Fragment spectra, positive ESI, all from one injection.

spec = Spectrum(Id=1, PrecursorMz=432.2239, m_z=np.array([205.0970, 188.0707, 206.1006, 189.0744, 228.1340, 146.0589, 159.0926, 211.1067, 229.1514]), intensity=np.array([10000, 7676, 1251, 828, 379, 314, 293, 209, 207]), ann=["C11H13N2O2+", "C11H10NO2+", "", "", "", "", "", "", ""])
Annotation: [M+H]+ of C21H29N5O5; a weak lead is CC(C)CC(NC(=O)C(N)CC(N)=O)C(=O)NC(Cc1c[nH]c2ccccc12)C(=O)O or something close to it. Likely class: Polypeptides. Eluted at 1.0 min.
Ranked candidates for C21H29N5O5 [M+H]+: CC(C)CC(NC(=O)C(N)CC(N)=O)C(=O)NC(Cc1c[nH]c2ccccc12)C(=O)O, p=23%; CCC(C)C(NC(=O)C(N)CC(N)=O)C(=O)NC(Cc1c[nH]c2ccccc12)C(=O)O, p=7%; not listed, p=70%

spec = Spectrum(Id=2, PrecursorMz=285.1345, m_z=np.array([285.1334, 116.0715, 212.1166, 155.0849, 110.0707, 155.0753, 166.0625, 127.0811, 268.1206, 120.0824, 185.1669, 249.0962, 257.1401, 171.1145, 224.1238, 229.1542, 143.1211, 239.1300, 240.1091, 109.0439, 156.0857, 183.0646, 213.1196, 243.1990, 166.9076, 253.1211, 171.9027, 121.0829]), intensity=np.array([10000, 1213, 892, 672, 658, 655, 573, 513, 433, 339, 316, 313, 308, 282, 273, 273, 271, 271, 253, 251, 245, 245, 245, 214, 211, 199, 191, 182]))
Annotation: Ion formula probably C15H17N4O2+. This scan alone may not settle the call. Eluted at 1.1 min.

spec = Spectrum(Id=3, PrecursorMz=180.1022, m_z=np.array([180.1017, 134.0965, 135.0997, 91.0527, 117.0693, 92.0602, 134.0676, 91.0329, 114.0894, 121.0777, 84.0783, 139.0639, 109.0750, 162.0695, 163.0314, 144.0657]), intensity=np.array([10000, 3494, 487, 371, 356, 185, 147, 132, 117, 111, 96, 88, 86, 86, 76, 74]), ann=["C10H14NO2+ (precursor)", "C9H12N+", "", "C7H7+", "C9H9+", "", "", "", "", "", "", "", "", "", "", ""])
Annotation: Ion formula probably C10H14NO2+. This ion alone may not settle the call. Eluted at 1.2 min.

spec = Spectrum(Id=4, PrecursorMz=270.1925, m_z=np.array([270.1920, 211.1441, 183.1499, 253.1649, 98.0601, 212.1437, 129.1022, 166.1246, 184.1550, 116.0730, 236.1352, 102.0571, 184.1388, 245.1313, 254.1672, 209.0980, 130.0463, 223.0922, 235.1369, 211.0016]), intensity=np.array([10000, 2333, 954, 276, 218, 205, 205, 182, 123, 120, 103, 102, 88, 60, 58, 57, 56, 54, 53, 52]), ann=["C12H24N5O2+ (precursor)", "C11H19N2O2+", "C10H19N2O+", "C12H21N4O2+", "C5H8NO+", "", "C6H13N2O+", "C10H16NO+", "", "", "", "", "", "", "", "", "", "", "", ""])
Annotation: [M+H]+ of C12H23N5O2; a weak lead is cyclo(L-Leu-Arg), CC(C)CC1NC(=O)C(CCCNC(=N)N)NC1=O or something close to it. Eluted at 1.0 min.
Ranked candidates for C12H23N5O2 [M+H]+: cyclo(L-Leu-Arg), CC(C)CC1NC(=O)C(CCCNC(=N)N)NC1=O, p=36%; CCC(C)C1NC(=O)C(CCCNC(=N)N)NC1=O (in silico), p=8%; not listed, p=56%

spec = Spectrum(Id=5, PrecursorMz=371.2290, m_z=np.array([371.2301, 197.1294, 129.1057, 130.0843, 147.1116, 270.1810, 187.1056, 215.1478, 173.0951, 197.0999, 225.1275, 86.0970, 369.1542, 228.1413, 270.1550, 84.0774, 129.0658, 204.0903, 369.2261, 183.1050, 316.1858, 205.0979, 198.0875, 198.1259, 227.1335, 260.2006, 224.1646, 106.0685]), intensity=np.array([10000, 1024, 411, 408, 331, 259, 209, 189, 159, 143, 133, 122, 105, 90, 89, 88, 86, 82, 82, 76, 75, 74, 73, 73, 73, 71, 69, 66]), ann=["C17H31N4O5+ (precursor)", "C10H17N2O2+", "", "", "C6H15N2O2+", "C13H24N3O3+", "C8H15N2O3+", "", "C12H13O+", "", "", "C5H12N+", "", "", "", "", "C5H9N2O2+", "", "", "", "C14H26N3O5+", "", "C8H12N3O3+", "", "C6H19N4O5+", "", "C13H22NO2+", ""])
Annotation: Ion formula probably C17H31N4O5+. This scan alone may not settle the call. Eluted at 1.0 min.

spec = Spectrum(Id=6, PrecursorMz=393.2228, m_z=np.array([393.2232, 357.2001, 309.1799, 375.2085, 391.2304, 230.1382, 358.2052, 231.1673, 310.1862, 196.1328, 376.2097, 164.1077, 196.0975, 244.1604, 212.1258, 205.0950, 339.1870, 188.0713, 217.1351, 355.1663, 391.1745, 194.1137, 248.1418, 245.1218, 246.1137, 391.1309, 357.1023, 178.1280]), intensity=np.array([10000, 7964, 7827, 7383, 3396, 3335, 1689, 1353, 1315, 1284, 1210, 986, 923, 868, 794, 781, 676, 660, 578, 578, 537, 515, 463, 378, 378, 378, 359, 340]), ann=["C17H33N2O8+ (precursor)", "C17H29N2O6+", "C16H25N2O4+", "C17H31N2O7+", "", "C11H20NO4+", "", "", "", "C11H18NO2+", "", "C10H14NO+", "C10H14NO3+", "", "C11H18NO3+", "", "", "C11H10NO2+", "", "", "", "", "", "", "C14H16NO3+", "", "", ""])
Annotation: Ion formula probably C17H33N2O8+. Eluted at 1.1 min.

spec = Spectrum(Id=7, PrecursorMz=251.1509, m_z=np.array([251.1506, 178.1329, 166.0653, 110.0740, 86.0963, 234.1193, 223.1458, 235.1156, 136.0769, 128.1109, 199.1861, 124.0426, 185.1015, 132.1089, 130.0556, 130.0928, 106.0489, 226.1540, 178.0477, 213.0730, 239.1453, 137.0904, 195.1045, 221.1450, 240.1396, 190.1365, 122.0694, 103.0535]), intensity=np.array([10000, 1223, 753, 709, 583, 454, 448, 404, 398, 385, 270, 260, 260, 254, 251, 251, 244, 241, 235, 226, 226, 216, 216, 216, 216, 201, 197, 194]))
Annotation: Ion formula probably C12H19N4O2+. This scan alone may not settle the call. Eluted at 0.8 min.

spec = Spectrum(Id=8, PrecursorMz=332.2173, m_z=np.array([213.1594, 185.1648, 332.2192, 314.2070, 219.1347, 186.1656, 214.1629, 243.1364, 201.1227, 185.1275, 86.0921, 199.1833, 203.1309, 214.1357, 175.1159, 315.2165, 214.1136, 217.1138, 169.0980, 188.0747, 147.0679, 215.1394, 285.1812]), intensity=np.array([10000, 6807, 2135, 1010, 977, 783, 745, 730, 632, 613, 515, 414, 405, 342, 311, 302, 282, 263, 256, 251, 242, 235, 213]), ann=["C11H21N2O2+", "C10H21N2O+", "C15H30N3O5+ (precursor)", "C15H28N3O4+", "C9H19N2O4+", "", "", "", "C9H17N2O3+", "C9H17N2O2+", "", "", "", "", "", "", "", "", "", "", "", "", ""])
Annotation: Ion C15H30N3O5+, likely [M+H]+ of C15H29N3O5; structure open. Eluted at 1.0 min.
Ranked candidates for C15H29N3O5 [M+H]+: Leu-Val-Thr, CC(C)CC(N)C(=O)NC(C(=O)NC(C(=O)O)C(C)O)C(C)C, p=15%; Ile-Val-Thr, CCC(C)C(N)C(=O)NC(C(=O)NC(C(=O)O)C(C)O)C(C)C, p=8%; not listed, p=77%

spec = Spectrum(Id=9, PrecursorMz=227.1034, m_z=np.array([209.0920, 227.1019, 211.1091, 181.0977, 210.0958, 116.0705, 141.1033, 169.0980, 110.0695, 173.1255, 212.1118, 183.1154, 166.0619, 182.0985, 86.0980, 185.1635]), intensity=np.array([10000, 9004, 7188, 2817, 1260, 779, 720, 654, 522, 467, 454, 350, 316, 290, 232, 217]), ann=["C10H13N2O3+", "C10H15N2O4+ (precursor)", "", "C9H13N2O2+", "", "C5H10NO2+", "C7H13N2O+", "C8H13N2O2+", "", "", "", "", "", "", "", ""])
Annotation: Ion formula probably C10H15N2O4+. Eluted at 0.9 min.
Ranked candidates for C10H14N2O4 [M+H]+: Cyclo(Pro-Glu), O=C(O)CCC1NC(=O)C2CCCN2C1=O, p=35%; not listed, p=65%

spec = Spectrum(Id=10, PrecursorMz=229.1552, m_z=np.array([229.1550, 211.1087, 116.0705, 183.1121, 169.0981, 86.0966, 141.1026, 118.0872, 212.1120, 129.1046, 183.1534, 96.0815, 147.1137, 113.1100, 113.0711, 155.1196, 158.1216]), intensity=np.array([10000, 6914, 2773, 1399, 1213, 996, 837, 735, 595, 396, 318, 302, 278, 241, 211, 194, 140]), ann=["C11H21N2O3+ (precursor)", "", "C5H10NO2+", "C9H15N2O2+", "C8H13N2O2+", "C5H12N+", "C7H13N2O+", "C5H12NO2+", "", "", "", "C6H10N+", "C6H15N2O2+", "", "", "", ""])
Annotation: Ion formula probably C11H21N2O3+. Likely class: Carboxylic acids and derivatives. Eluted at 0.9 min.
Ranked candidates for C11H20N2O3 [M+H]+: H-Ile-Pro-OH, CCC(C)C(N)C(=O)N1CCCC1C(=O)O, p=12%; Leucylproline, CC(C)CC(N)C(=O)N1CCCC1C(=O)O, p=11%; not listed, p=77%

spec = Spectrum(Id=11, PrecursorMz=159.0912, m_z=np.array([159.0917, 132.0827, 142.0608, 130.0650, 143.0696, 133.0892, 157.0842]), intensity=np.array([10000, 1531, 617, 580, 146, 114, 56]), ann=["C10H11N2+ (precursor)", "C9H10N+", "", "C9H8N+", "", "", ""])
Annotation: Ion C10H11N2+, likely [M+H]+ of C10H10N2; structure open. Eluted at 1.1 min.
Ranked candidates: 1,2,3,4-tetrahydropyrrolo[2,3-b]indole, c1ccc2c3c([nH]c2c1)NCC3 as [M+H]+, p=19%; 2-amino-1-(1H-indol-3-yl)ethanol, NCC(O)c1c[nH]c2ccccc12 as [M+H-H2O]+, p=3%; not listed, p=78%

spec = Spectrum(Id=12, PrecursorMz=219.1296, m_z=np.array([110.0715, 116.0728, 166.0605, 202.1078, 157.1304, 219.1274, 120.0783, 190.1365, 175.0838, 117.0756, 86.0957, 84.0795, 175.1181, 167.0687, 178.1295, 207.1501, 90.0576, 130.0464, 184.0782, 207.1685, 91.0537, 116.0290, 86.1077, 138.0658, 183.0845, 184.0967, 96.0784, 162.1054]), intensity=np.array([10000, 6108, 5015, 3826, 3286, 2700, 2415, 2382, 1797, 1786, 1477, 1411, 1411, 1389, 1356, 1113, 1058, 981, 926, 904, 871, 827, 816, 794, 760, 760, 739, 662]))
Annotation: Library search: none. Formula: undetermined. Eluted at 0.9 min.

spec = Spectrum(Id=13, PrecursorMz=146.0605, m_z=np.array([146.0597, 118.0635, 119.0690, 109.0649, 91.0551, 124.0019, 144.0813, 100.0806]), intensity=np.array([10000, 2651, 373, 182, 155, 149, 140, 112]), ann=["C9H8NO+ (precursor)", "C8H8N+", "", "", "C7H7+", "", "", ""])
Annotation: Composition C9H8NO+; not identified further. This scan alone may not settle the call. Eluted at 1.1 min.

spec = Spectrum(Id=14, PrecursorMz=201.1238, m_z=np.array([201.1241, 173.1292, 86.0996, 183.1167, 174.1295, 153.1025, 155.1207, 171.1142, 156.1099, 143.1191, 126.0862, 99.0291, 128.1119, 157.0934, 144.0597, 75.0645, 114.0956, 85.9072, 173.0501, 199.1895, 106.0460, 132.1045, 185.1055, 129.1031, 175.1144]), intensity=np.array([10000, 1917, 345, 306, 304, 273, 200, 157, 154, 142, 130, 125, 114, 114, 102, 99, 92, 89, 84, 75, 73, 68, 67, 61, 53]), ann=["C9H17N2O3+ (precursor)", "C8H17N2O2+", "", "", "", "C8H13N2O+", "", "C8H15N2O2+", "", "C7H15N2O+", "", "", "", "", "", "", "", "", "", "", "", "", "", "", ""])
Annotation: Ion C9H17N2O3+, likely [M+H]+ of C9H16N2O3; structure open. This scan alone may not settle the call. Eluted at 0.8 min.
Ranked candidates for C9H16N2O3 [M+H]+: Cyclo-(Ile-Ser), CCC(C)C1NC(=O)C(CO)NC1=O, p=5%; CC(C)CC1N=C(O)C(CO)N=C1O, p=5%; not listed, p=90%

spec = Spectrum(Id=15, PrecursorMz=279.1350, m_z=np.array([279.1345, 116.0698, 136.0772, 263.1052, 262.1008, 119.0484, 129.1015, 120.0815, 235.0920, 235.1145, 86.0970, 114.0587, 251.0804, 124.0846, 121.0662, 183.1730, 120.0599, 226.1539, 147.0395, 174.0641, 110.0700, 156.0780, 277.1396, 246.0783, 209.1551, 155.0859, 101.0781, 234.1272]), intensity=np.array([10000, 4009, 3164, 540, 533, 440, 408, 386, 344, 344, 332, 297, 280, 258, 253, 248, 243, 238, 216, 216, 214, 211, 189, 184, 179, 177, 172, 165]), ann=["C14H19N2O4+ (precursor)", "C5H10NO2+", "C8H10NO+", "C13H15N2O4+", "", "C8H7O+", "C6H13N2O+", "C8H10N+", "", "", "C5H12N+", "", "", "", "C8H9O+", "", "", "", "C4H7N2O4+", "", "", "", "", "", "", "C12H11+", "", ""])
Annotation: [M+H]+ of C14H18N2O4; probably tyrosyl-proline, NC(Cc1ccc(O)cc1)C(=O)N1CCCC1C(=O)O or a near isomer. Likely class: Carboxylic acids and derivatives. Eluted at 1.0 min.
Ranked candidates for C14H18N2O4 [M+H]+: tyrosyl-proline, NC(Cc1ccc(O)cc1)C(=O)N1CCCC1C(=O)O, p=45%; not listed, p=55%

spec = Spectrum(Id=16, PrecursorMz=526.2617, m_z=np.array([526.2603, 227.1124, 290.1352, 110.0717, 341.2186, 299.1045, 437.2119, 291.1410, 508.2516, 201.1219, 524.2396, 209.1060, 409.2114, 228.1141, 244.1592, 391.2039, 173.1306, 217.1164, 185.0922, 207.1158, 215.1363, 392.2024, 410.2406, 342.2148, 185.1327, 187.0716, 438.2156, 332.1836]), intensity=np.array([10000, 2659, 2083, 1808, 1593, 941, 784, 770, 765, 621, 571, 555, 492, 444, 436, 418, 296, 277, 275, 268, 244, 234, 233, 226, 219, 199, 199, 196]), ann=["C22H36N7O8+ (precursor)", "", "", "C5H8N3+", "", "", "C19H29N6O6+", "", "C22H34N7O7+", "", "", "C14H13N2+", "C19H29N4O6+", "", "", "C17H31N2O8+", "", "", "C8H13N2O3+", "C16H15+", "", "", "", "", "C14H17+", "", "", ""])
Annotation: [M+H]+ of C22H35N7O8; a weak lead is CC(C)CC(NC(=O)CNC(=O)C(N)CCC(=O)O)C(=O)NC(Cc1cnc[nH]1)C(=O)NC(C)C(=O)O or something close to it. This scan alone may not settle the call. Eluted at 0.9 min.
Ranked candidates for C22H35N7O8 [M+H]+: CC(C)CC(NC(=O)CNC(=O)C(N)CCC(=O)O)C(=O)NC(Cc1cnc[nH]1)C(=O)NC(C)C(=O)O, p=22%; CCC(C)C(NC(=O)CNC(=O)C(N)CCC(=O)O)C(=O)NC(Cc1cnc[nH]1)C(=O)NC(C)C(=O)O (in silico), p=3%; not listed, p=75%

spec = Spectrum(Id=17, PrecursorMz=224.0922, m_z=np.array([224.0896, 133.0649, 206.0827, 160.0777, 105.0699, 130.0519, 178.0867, 175.1213, 207.0827, 106.0669, 134.0681, 91.0469, 129.1031, 206.0398, 116.0715, 159.1005, 125.1123, 117.0745, 84.0275, 84.0477, 104.0605, 110.0675, 169.0864, 131.0466, 189.0693, 144.1243, 84.0768, 166.1195]), intensity=np.array([10000, 4719, 4370, 1514, 1404, 1108, 908, 879, 506, 468, 468, 458, 406, 373, 358, 339, 330, 325, 310, 296, 296, 287, 287, 267, 267, 258, 253, 248]), ann=["C11H14NO4+ (precursor)", "C9H9O+", "C11H12NO3+", "", "C8H9+", "", "C10H12NO2+", "", "", "C7H8N+", "", "", "", "", "C5H10NO2+", "", "", "", "", "", "", "", "C9H13O3+", "", "", "", "", ""])
Annotation: Ion formula probably C11H14NO4+. Eluted at 1.0 min.
Ranked candidates for C11H13NO4 [M+H]+: CC1(C(=O)O)NCCc2cc(O)c(O)cc21, p=39%; not listed, p=61%

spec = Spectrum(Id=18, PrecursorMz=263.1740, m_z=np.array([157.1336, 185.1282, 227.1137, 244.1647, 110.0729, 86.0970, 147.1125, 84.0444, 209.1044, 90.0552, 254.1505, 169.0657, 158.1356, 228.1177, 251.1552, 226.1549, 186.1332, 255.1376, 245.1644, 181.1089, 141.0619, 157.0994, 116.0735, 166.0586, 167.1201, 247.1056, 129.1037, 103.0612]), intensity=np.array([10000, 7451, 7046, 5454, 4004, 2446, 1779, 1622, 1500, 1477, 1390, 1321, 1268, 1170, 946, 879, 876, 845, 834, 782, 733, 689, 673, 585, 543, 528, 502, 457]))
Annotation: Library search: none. Formula: undetermined. Losses from the precursor: C6H6 to 185.1282. Low-mass fragments fit 90.0552 C3H8NO2+, 86.0970 C5H12N+. Eluted at 0.8 min.

spec = Spectrum(Id=19, PrecursorMz=582.3232, m_z=np.array([582.3240, 129.1011, 215.1383, 240.1311, 368.1901, 465.2369, 216.1418, 212.1030, 376.1830, 351.1654, 217.0790, 130.1074, 376.1616, 240.0935, 205.0762, 343.2199, 358.1567, 241.0945, 359.1724, 375.1897, 244.1306, 565.2795, 376.1248, 188.0739, 189.1164, 378.1770, 564.2866, 465.2025]), intensity=np.array([10000, 2534, 1947, 1401, 654, 504, 450, 431, 408, 373, 350, 331, 330, 286, 249, 245, 245, 236, 228, 220, 200, 196, 194, 193, 185, 183, 180, 179]), ann=["C26H44N7O8+ (precursor)", "", "C10H19N2O3+", "C6H18N5O5+", "", "C22H33N4O7+", "", "C9H14N3O3+", "", "", "", "", "", "C5H14N5O6+", "C14H9N2+", "", "", "", "", "", "", "", "C11H18N7O8+", "", "", "", "", "C21H29N4O8+"])
Annotation: Ion C26H44N7O8+, likely [M+H]+ of C26H43N7O8; structure open. This scan alone may not settle the call. Eluted at 1.1 min.
Ranked candidates for C26H43N7O8 [M+H]+: CC(C)C(NC(=O)C1CCCN1C(=O)C(CCCCN)NC(=O)C(CCC(N)=O)NC(=O)C1CCC(=O)N1)C(=O)O (in silico), p=11%; not listed, p=89%

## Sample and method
Organism or sample type: Staphylococcus epidermidis
Acquired on: maXis
Medium: Tryptic Soy Broth
Extract: methanol
Material: bacterial culture supernatant extract
Setting: healthy human skin isolate
Dataset: Staphylococcus healthy skin isolates
